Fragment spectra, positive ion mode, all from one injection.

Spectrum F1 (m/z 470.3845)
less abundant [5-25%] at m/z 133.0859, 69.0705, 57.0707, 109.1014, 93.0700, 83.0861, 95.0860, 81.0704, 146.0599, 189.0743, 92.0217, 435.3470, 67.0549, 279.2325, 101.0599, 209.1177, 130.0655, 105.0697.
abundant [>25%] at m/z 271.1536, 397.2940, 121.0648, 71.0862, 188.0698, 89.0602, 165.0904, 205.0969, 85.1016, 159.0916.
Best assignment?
C27H52NO5+; most likely C27H48O5 as [M+NH4]+. No structure assigned. A better scan would help confirm this. Estimated probability 0.87. Retention time: 315 s.
Peak assignments: 435.3470 = C27H47O4+ (loss of H2O + NH3); 279.2325 = C18H31O2+ (loss of C9H21NO3); 209.1177 = C12H17O3+; 121.0648 = C8H9O+; 109.1014 = C8H13+; 105.0697 = C8H9+; 101.0599 = C5H9O2+; 95.0860 = C7H11+; 93.0700 = C7H9+; 85.1016 = C6H13+; 83.0861 = C6H11+; 81.0704 = C6H9+; 71.0862 = C5H11+; 69.0705 = C5H9+; 67.0549 = C5H7+; 57.0707 = C4H9+

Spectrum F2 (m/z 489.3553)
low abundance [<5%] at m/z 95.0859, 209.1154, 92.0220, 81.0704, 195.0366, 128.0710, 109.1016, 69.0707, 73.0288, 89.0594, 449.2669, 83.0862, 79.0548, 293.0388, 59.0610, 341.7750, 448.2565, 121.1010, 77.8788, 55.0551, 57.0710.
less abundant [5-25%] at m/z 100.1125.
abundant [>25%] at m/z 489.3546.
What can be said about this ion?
Ion formula C28H50NaO5+; adduct and structure open. This ion alone may not settle the call. Retention time: 314 s.

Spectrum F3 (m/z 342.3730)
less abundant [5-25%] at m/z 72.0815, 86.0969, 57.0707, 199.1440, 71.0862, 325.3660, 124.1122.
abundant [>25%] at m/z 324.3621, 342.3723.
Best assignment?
C22H48NO+; most likely C22H47NO as [M+H]+. No structure assigned. Retention time: 315 s.

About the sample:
Organism or sample type: Homo sapiens
Mass spectrometer: Q-Exactive MS
Study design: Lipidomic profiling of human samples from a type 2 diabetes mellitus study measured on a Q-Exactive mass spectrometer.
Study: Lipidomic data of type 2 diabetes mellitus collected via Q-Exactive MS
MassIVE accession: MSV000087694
